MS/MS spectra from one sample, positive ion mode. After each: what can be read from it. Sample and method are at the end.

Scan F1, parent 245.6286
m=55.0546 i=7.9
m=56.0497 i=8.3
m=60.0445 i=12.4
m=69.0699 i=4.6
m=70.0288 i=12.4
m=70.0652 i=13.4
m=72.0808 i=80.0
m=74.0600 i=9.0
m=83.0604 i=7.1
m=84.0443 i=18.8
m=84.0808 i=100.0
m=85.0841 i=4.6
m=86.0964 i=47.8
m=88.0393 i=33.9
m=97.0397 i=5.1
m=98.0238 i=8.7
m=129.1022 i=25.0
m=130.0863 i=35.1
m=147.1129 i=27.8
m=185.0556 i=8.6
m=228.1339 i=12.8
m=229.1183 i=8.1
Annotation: No formula scored well. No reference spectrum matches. RT = 63 s

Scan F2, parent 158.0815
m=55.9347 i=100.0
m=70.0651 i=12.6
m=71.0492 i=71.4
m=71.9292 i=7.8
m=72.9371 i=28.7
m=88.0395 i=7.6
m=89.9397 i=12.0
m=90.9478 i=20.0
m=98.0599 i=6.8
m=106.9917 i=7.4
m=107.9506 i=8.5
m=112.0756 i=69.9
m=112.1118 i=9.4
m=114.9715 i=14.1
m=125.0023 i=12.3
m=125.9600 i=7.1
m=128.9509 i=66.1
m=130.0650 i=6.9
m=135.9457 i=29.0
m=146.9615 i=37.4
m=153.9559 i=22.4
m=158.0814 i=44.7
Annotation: Composition C7H12NO3+; not identified further. Some main peaks are unassigned, so the spectrum may be mixed. RT = 163 s

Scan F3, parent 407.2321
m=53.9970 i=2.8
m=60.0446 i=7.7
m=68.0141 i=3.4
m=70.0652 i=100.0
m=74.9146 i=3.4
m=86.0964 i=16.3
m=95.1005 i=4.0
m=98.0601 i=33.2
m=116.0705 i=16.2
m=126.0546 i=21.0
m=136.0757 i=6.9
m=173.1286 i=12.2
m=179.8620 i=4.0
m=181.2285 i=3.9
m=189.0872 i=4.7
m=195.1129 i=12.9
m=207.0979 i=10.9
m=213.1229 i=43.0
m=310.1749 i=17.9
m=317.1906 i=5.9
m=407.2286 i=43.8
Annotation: Fragments with one fitting formula: 173.1286 C8H17N2O2+, 136.0757 C8H10NO+, 126.0546 C6H8NO2+, 116.0705 C5H10NO2+, 98.0601 C5H8NO+, 86.0964 C5H12N+, 70.0652 C4H8N+, 60.0446 C2H6NO+. No formula scored well. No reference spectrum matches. RT = 165 s

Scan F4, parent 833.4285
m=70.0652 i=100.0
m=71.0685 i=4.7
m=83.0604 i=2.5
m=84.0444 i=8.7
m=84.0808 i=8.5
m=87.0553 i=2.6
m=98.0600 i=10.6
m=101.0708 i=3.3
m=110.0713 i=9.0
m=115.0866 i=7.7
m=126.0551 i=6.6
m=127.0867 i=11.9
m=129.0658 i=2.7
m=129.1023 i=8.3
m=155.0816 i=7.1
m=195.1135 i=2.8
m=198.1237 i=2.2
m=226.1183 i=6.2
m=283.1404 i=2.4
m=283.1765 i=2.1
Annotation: Fragments with one fitting formula: 155.0816 C7H11N2O2+, 129.1023 C6H13N2O+, 127.0867 C6H11N2O+, 126.0551 C6H8NO2+, 115.0866 C5H11N2O+, 110.0713 C5H8N3+, 98.0600 C5H8NO+, 84.0808 C5H10N+, 84.0444 C4H6NO+, 70.0652 C4H8N+. No formula scored well. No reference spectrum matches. RT = 193 s

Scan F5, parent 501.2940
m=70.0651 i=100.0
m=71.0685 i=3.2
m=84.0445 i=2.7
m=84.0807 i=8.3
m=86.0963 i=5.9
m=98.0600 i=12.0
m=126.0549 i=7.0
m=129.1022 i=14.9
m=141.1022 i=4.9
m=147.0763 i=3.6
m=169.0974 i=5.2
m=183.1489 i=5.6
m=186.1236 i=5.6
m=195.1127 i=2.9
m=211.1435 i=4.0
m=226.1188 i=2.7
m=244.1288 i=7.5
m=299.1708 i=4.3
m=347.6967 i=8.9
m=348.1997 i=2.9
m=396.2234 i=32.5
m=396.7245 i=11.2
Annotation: Fragments with one fitting formula: 169.0974 C8H13N2O2+, 129.1022 C6H13N2O+, 126.0549 C6H8NO2+, 98.0600 C5H8NO+, 86.0963 C5H12N+, 84.0807 C5H10N+, 70.0651 C4H8N+. No formula scored well. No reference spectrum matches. RT = 202 s

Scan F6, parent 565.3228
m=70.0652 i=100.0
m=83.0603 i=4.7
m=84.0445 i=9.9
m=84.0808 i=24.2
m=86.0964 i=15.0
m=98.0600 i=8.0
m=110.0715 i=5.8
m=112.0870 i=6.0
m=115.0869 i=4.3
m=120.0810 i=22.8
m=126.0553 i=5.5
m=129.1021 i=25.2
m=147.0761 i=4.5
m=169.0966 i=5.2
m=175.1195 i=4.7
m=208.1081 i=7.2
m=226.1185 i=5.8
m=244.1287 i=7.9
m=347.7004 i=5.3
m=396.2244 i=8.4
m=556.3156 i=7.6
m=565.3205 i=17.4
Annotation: Fragments with one fitting formula: 129.1021 C6H13N2O+, 126.0553 C6H8NO2+, 120.0810 C8H10N+, 112.0870 C5H10N3+, 110.0715 C5H8N3+, 98.0600 C5H8NO+, 86.0964 C5H12N+, 84.0808 C5H10N+, 84.0445 C4H6NO+, 70.0652 C4H8N+. Formula candidates: C28H45N4O8+ (score 0.09, explains 86%). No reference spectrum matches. RT = 208 s

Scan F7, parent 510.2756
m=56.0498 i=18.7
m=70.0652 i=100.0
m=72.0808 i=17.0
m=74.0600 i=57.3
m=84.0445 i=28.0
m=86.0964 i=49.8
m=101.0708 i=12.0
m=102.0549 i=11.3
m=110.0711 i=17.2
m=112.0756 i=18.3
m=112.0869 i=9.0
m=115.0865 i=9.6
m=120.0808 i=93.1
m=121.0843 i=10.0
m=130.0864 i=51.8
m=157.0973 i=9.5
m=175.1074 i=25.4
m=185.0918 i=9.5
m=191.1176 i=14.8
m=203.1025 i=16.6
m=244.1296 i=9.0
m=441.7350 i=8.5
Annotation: Fragments with one fitting formula: 157.0973 C7H13N2O2+, 130.0864 C6H12NO2+, 120.0808 C8H10N+, 115.0865 C5H11N2O+, 112.0869 C5H10N3+, 112.0756 C6H10NO+, 110.0711 C5H8N3+, 102.0549 C4H8NO2+, 101.0708 C4H9N2O+, 86.0964 C5H12N+, 84.0445 C4H6NO+, 74.0600 C3H8NO+, 72.0808 C4H10N+, 70.0652 C4H8N+, 56.0498 C3H6N+. Formula candidates: C32H36N3O3+ (score 0.36, explains 93%). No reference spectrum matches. RT = 212 s

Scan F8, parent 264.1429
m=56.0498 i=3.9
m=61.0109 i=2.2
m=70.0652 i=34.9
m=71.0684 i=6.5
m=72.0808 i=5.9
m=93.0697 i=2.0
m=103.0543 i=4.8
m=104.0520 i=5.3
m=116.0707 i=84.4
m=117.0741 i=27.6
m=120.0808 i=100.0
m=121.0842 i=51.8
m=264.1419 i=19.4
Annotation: Fragments with one fitting formula: 120.0808 C8H10N+, 116.0707 C5H10NO2+, 72.0808 C4H10N+, 70.0652 C4H8N+. No formula scored well. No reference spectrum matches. RT = 215 s

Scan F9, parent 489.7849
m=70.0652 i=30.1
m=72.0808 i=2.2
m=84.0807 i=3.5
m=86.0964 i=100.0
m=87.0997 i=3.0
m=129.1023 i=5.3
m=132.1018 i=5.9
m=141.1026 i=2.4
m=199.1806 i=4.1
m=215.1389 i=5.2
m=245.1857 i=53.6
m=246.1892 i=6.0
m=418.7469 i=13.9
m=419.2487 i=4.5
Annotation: Fragments with one fitting formula: 132.1018 C6H14NO2+, 129.1023 C6H13N2O+, 86.0964 C5H12N+, 70.0652 C4H8N+. No formula scored well. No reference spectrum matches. RT = 219 s

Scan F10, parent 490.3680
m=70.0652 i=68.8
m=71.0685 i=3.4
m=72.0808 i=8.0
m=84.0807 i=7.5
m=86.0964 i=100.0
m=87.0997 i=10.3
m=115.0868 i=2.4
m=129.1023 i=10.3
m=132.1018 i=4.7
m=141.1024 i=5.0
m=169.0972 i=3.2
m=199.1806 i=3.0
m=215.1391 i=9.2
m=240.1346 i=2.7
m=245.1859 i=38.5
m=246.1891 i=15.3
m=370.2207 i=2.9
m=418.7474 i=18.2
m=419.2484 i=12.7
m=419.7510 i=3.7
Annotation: Ion formula probably C24H49N4O6+. What was isolated is the M+1 isotope of that ion. (p = 0.66). RT = 219 s

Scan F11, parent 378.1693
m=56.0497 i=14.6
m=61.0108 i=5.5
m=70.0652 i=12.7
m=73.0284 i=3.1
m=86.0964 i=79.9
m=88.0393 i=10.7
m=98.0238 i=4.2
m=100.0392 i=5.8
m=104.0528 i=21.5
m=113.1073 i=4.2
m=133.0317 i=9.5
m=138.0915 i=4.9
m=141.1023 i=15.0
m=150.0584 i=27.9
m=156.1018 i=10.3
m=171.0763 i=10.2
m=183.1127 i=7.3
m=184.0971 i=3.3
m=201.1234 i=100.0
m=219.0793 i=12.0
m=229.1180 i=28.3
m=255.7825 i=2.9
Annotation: [M+H]+ of C15H27N3O6S; a weak lead is Asp-Leu-Met, CSCCC(NC(=O)C(CC(C)C)NC(=O)C(N)CC(=O)O)C(=O)O or something close to it. (p = 0.52). RT = 225 s.
Peak assignments: 229.1180: C10H17N2O4+; 219.0793: C8H15N2O3S+; 201.1234: C9H17N2O3+; 183.1127: C9H15N2O2+; 171.0763: C7H11N2O3+; 156.1018: C8H14NO2+; 150.0584: C5H12NO2S+; 141.1023: C7H13N2O+; 138.0915: C8H12NO+; 133.0317: C5H9O2S+; 113.1073: C6H13N2+; 104.0528: C4H10NS+; 100.0392: C4H6NO2+; 98.0238: C4H4NO2+; 88.0393: C3H6NO2+; 86.0964: C5H12N+; 70.0652: C4H8N+; 61.0108: C2H5S+; 56.0497: C3H6N+
Candidates for C15H27N3O6S [M+H]+, with the chance of each: Asp-Leu-Met, CSCCC(NC(=O)C(CC(C)C)NC(=O)C(N)CC(=O)O)C(=O)O: 0.18; Asp-Ile-Met, CCC(C)C(NC(=O)C(N)CC(=O)O)C(=O)NC(CCSC)C(=O)O: 0.05; not listed: 0.77

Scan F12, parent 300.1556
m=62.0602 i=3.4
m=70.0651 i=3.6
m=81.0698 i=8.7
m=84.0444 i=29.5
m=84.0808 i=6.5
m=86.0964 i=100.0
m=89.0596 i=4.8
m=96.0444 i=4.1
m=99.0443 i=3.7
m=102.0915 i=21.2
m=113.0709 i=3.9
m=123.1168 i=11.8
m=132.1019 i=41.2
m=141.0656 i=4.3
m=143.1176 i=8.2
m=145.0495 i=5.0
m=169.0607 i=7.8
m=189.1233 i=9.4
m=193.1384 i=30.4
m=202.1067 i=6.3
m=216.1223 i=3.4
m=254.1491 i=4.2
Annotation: Ion C13H22N3O5+, likely [M+H]+ of C13H21N3O5; structure open. (p = 0.84). RT = 225 s.
Peak assignments: 254.1491: C12H20N3O3+ (loss of CH2O2); 202.1067: C9H16NO4+ (loss of C4H6N2O); 189.1233: C8H17N2O3+; 169.0607: C7H9N2O3+; 145.0495: C6H9O4+; 143.1176: C7H15N2O+; 141.0656: C6H9N2O2+; 132.1019: C6H14NO2+; 123.1168: C9H15+; 102.0915: C5H12NO+; 96.0444: C5H6NO+; 89.0596: C4H9O2+; 86.0964: C5H12N+; 84.0808: C5H10N+; 84.0444: C4H6NO+; 81.0698: C6H9+
Candidates for C13H21N3O5 [M+H]+, with the chance of each: CC(C)CC(NC(=O)CNC(=O)C1CCC(=O)N1)C(=O)O (in silico): 0.15; not listed: 0.85

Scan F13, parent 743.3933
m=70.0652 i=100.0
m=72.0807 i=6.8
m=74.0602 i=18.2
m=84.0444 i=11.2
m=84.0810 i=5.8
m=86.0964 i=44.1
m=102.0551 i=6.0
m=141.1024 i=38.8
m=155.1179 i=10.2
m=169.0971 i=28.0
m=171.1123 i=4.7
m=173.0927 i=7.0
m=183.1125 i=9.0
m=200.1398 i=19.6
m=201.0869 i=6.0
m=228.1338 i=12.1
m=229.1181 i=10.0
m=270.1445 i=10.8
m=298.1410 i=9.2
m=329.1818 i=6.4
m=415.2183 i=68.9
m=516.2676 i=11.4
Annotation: Ion formula probably C32H55N8O12+. The call may need more than this one scan. (p = 0.53). RT = 231 s.
Peak assignments: 329.1818: C14H25N4O5+; 298.1410: C14H16N7O+; 270.1445: C12H20N3O4+; 229.1181: C10H17N2O4+; 228.1338: C10H18N3O3+; 201.0869: C8H13N2O4+; 200.1398: C9H18N3O2+; 183.1125: C9H15N2O2+; 173.0927: C7H13N2O3+; 171.1123: C8H15N2O2+; 169.0971: C8H13N2O2+; 155.1179: C8H15N2O+; 141.1024: C7H13N2O+; 102.0551: C4H8NO2+; 86.0964: C5H12N+; 84.0810: C5H10N+; 84.0444: C4H6NO+; 74.0602: C3H8NO+; 72.0807: C4H10N+; 70.0652: C4H8N+

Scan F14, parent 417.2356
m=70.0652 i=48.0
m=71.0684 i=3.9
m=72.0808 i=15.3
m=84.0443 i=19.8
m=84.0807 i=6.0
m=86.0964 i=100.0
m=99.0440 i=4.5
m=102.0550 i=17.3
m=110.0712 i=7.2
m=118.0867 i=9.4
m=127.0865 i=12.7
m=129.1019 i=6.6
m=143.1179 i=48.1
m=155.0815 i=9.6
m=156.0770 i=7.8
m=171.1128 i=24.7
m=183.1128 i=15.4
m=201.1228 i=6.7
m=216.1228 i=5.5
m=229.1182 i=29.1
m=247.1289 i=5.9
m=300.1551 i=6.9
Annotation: Ion C18H33N4O7+, likely [M+H]+ of C18H32N4O7; structure open. (p = 0.85). RT = 231 s.
Peak assignments: 300.1551: C13H22N3O5+; 247.1289: C10H19N2O5+; 229.1182: C10H17N2O4+; 216.1228: C10H18NO4+; 201.1228: C9H17N2O3+; 183.1128: C9H15N2O2+; 171.1128: C8H15N2O2+; 156.0770: C6H10N3O2+; 155.0815: C7H11N2O2+; 143.1179: C7H15N2O+; 129.1019: C6H13N2O+; 127.0865: C6H11N2O+; 118.0867: C5H12NO2+; 110.0712: C5H8N3+; 102.0550: C4H8NO2+; 99.0440: C5H7O2+; 86.0964: C5H12N+; 84.0807: C5H10N+; 84.0443: C4H6NO+; 72.0808: C4H10N+; 70.0652: C4H8N+

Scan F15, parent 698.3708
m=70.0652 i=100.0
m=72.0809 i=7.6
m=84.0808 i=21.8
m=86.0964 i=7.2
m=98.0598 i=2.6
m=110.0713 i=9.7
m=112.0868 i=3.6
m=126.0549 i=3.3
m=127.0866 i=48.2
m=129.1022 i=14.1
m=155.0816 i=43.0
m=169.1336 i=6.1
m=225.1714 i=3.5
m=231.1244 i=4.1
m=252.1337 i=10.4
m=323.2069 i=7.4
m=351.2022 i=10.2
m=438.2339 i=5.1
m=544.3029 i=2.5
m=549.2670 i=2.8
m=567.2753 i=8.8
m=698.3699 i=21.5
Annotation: Ion C31H52N7O11+, likely [M+H]+ of C31H51N7O11; structure open. (p = 0.90). RT = 237 s.
Peak assignments: 698.3699: precursor; 252.1337: C12H18N3O3+; 231.1244: C12H15N4O+; 169.1336: C9H17N2O+; 155.0816: C7H11N2O2+; 129.1022: C6H13N2O+; 127.0866: C6H11N2O+; 110.0713: C5H8N3+; 86.0964: C5H12N+; 84.0808: C5H10N+; 72.0809: C4H10N+; 70.0652: C4H8N+
Candidates for C31H51N7O11 [M+H]+, with the chance of each: CCC(C)C(NC(=O)C(CCC(=O)O)NC(=O)C(CO)NC(=O)C(NC(=O)C1CCCN1C(=O)C1CCCN1C(=O)CN)C(C)C)C(=O)O (in silico): 0.07; CC(C)CC(NC(=O)C(CCC(=O)O)NC(=O)C(CO)NC(=O)C(NC(=O)C1CCCN1C(=O)C1CCCN1C(=O)CN)C(C)C)C(=O)O (in silico): 0.06; not listed: 0.87

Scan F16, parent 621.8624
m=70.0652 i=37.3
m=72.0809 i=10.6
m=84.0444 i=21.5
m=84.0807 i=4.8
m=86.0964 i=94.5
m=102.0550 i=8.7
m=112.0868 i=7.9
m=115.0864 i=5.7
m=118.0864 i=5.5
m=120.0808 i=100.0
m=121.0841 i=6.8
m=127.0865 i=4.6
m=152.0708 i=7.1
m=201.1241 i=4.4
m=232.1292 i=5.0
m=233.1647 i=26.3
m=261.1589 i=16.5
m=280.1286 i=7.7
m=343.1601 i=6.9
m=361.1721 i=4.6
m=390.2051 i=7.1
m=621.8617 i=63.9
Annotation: Fragments with one fitting formula: 152.0708 C8H10NO2+, 120.0808 C8H10N+, 118.0864 C5H12NO2+, 115.0864 C5H11N2O+, 112.0868 C5H10N3+, 102.0550 C4H8NO2+, 86.0964 C5H12N+, 84.0444 C4H6NO+, 72.0809 C4H10N+, 70.0652 C4H8N+. No formula scored well. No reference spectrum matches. RT = 243 s

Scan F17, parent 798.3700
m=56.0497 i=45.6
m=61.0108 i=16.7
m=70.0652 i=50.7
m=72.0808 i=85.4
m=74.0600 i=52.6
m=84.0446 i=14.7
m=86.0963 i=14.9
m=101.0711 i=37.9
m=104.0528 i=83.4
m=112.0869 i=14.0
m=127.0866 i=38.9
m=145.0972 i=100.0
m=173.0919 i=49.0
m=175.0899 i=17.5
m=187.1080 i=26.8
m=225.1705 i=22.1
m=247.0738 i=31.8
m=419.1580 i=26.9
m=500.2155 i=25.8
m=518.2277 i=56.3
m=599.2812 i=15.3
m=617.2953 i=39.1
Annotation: Fragments with one fitting formula: 173.0919 C7H13N2O3+, 145.0972 C6H13N2O2+, 127.0866 C6H11N2O+, 112.0869 C5H10N3+, 101.0711 C4H9N2O+, 86.0963 C5H12N+, 84.0446 C4H6NO+, 74.0600 C3H8NO+, 72.0808 C4H10N+, 70.0652 C4H8N+, 56.0497 C3H6N+. No formula scored well. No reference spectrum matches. RT = 244 s

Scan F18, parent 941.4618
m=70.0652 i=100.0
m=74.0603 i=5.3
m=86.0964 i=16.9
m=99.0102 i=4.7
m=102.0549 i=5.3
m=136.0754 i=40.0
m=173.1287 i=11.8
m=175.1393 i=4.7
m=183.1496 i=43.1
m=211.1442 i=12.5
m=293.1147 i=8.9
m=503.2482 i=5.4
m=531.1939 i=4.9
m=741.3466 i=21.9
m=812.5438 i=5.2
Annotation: Ion C45H65N8O14+, likely [M+H]+ of C45H64N8O14; structure open. Likely class: Carboxylic acids and derivatives. (p = 0.90). RT = 248 s.
Peak assignments: 293.1147: C15H13N6O+; 211.1442: C11H19N2O2+; 183.1496: C10H19N2O+; 173.1287: C8H17N2O2+; 136.0754: C8H10NO+; 102.0549: C4H8NO2+; 86.0964: C5H12N+; 74.0603: C3H8NO+; 70.0652: C4H8N+

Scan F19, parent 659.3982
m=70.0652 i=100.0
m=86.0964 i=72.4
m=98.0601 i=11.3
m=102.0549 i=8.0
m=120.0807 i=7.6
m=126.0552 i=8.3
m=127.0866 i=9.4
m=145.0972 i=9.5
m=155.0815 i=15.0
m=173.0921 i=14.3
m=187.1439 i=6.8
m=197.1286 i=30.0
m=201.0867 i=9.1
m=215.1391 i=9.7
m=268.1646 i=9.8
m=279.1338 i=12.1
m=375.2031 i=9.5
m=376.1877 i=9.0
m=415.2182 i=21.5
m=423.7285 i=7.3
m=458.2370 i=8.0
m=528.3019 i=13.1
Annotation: Ion formula probably C30H55N6O10+. This ion alone may not settle the call. (p = 0.83). RT = 264 s.
Peak assignments: 528.3019: C24H42N5O8+; 415.2182: C18H31N4O7+; 279.1338: C14H19N2O4+; 215.1391: C10H19N2O3+; 201.0867: C8H13N2O4+; 197.1286: C10H17N2O2+; 187.1439: C9H19N2O2+; 173.0921: C7H13N2O3+; 155.0815: C7H11N2O2+; 145.0972: C6H13N2O2+; 127.0866: C6H11N2O+; 126.0552: C6H8NO2+; 120.0807: C8H10N+; 102.0549: C4H8NO2+; 98.0601: C5H8NO+; 86.0964: C5H12N+; 70.0652: C4H8N+

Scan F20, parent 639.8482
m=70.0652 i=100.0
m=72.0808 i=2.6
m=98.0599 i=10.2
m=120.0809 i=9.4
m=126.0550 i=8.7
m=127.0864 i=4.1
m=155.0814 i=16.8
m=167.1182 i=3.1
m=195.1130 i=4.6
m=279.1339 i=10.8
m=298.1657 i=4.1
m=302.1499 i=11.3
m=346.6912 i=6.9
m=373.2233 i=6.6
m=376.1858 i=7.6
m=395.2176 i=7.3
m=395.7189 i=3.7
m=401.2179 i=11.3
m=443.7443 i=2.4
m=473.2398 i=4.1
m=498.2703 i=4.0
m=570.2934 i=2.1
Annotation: Fragments with one fitting formula: 155.0814 C7H11N2O2+, 126.0550 C6H8NO2+, 120.0809 C8H10N+, 98.0599 C5H8NO+, 70.0652 C4H8N+. No formula scored well. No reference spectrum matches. RT = 266 s

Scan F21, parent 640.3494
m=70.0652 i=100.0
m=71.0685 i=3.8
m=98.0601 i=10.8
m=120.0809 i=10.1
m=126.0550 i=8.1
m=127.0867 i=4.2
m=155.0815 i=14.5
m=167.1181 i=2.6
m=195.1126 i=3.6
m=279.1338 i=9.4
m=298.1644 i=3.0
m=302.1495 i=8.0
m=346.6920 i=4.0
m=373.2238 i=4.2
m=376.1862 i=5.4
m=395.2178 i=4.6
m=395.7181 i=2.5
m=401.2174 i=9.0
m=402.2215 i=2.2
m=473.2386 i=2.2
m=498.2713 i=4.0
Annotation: Ion formula probably C37H46N5O5+. (p = 0.52). RT = 266 s.
Peak assignments: 498.2713: C26H36N5O5+; 401.2174: C21H29N4O4+; 376.1862: C19H26N3O5+; 373.2238: C20H29N4O3+; 302.1495: C16H20N3O3+; 279.1338: C14H19N2O4+; 155.0815: C7H11N2O2+; 127.0867: C6H11N2O+; 126.0550: C6H8NO2+; 120.0809: C8H10N+; 98.0601: C5H8NO+; 70.0652: C4H8N+

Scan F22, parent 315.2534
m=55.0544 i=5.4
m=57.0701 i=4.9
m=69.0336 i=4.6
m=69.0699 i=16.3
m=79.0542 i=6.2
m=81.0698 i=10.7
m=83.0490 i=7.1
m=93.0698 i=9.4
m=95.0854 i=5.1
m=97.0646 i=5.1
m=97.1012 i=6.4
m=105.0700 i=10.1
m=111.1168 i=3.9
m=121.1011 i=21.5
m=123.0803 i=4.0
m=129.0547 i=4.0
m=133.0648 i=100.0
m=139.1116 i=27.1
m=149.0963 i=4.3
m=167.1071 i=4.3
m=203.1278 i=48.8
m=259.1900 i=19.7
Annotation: Likely Dibutyl sebacate, CCCCOC(=O)CCCCCCCCC(=O)OCCCC (C18H34O4, [M+H]+). Likely class: Fatty Acyls. (p = 0.85). RT = 277 s.
Peak assignments: 259.1900: C14H27O4+ (loss of C4H8); 203.1278: C10H19O4+; 167.1071: C10H15O2+; 149.0963: C10H13O+; 139.1116: C9H15O+; 133.0648: C9H9O+; 123.0803: C8H11O+; 121.1011: C9H13+; 105.0700: C8H9+; 97.1012: C7H13+; 97.0646: C6H9O+; 95.0854: C7H11+; 93.0698: C7H9+; 83.0490: C5H7O+; 81.0698: C6H9+; 79.0542: C6H7+; 69.0699: C5H9+; 69.0336: C4H5O+; 57.0701: C4H9+; 55.0544: C4H7+
Candidates for C18H34O4 [M+H]+, with the chance of each: Dibutyl sebacate, CCCCOC(=O)CCCCCCCCC(=O)OCCCC: 0.85; not listed: 0.15

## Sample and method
Sample origin: Homo sapiens
Instrument: Q Exactive
Clinical group: cystic fibrosis
Treatment: after Trikafta
Data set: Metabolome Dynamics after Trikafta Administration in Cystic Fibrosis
Tags: Cystic fibrosis, TRIKAFTA
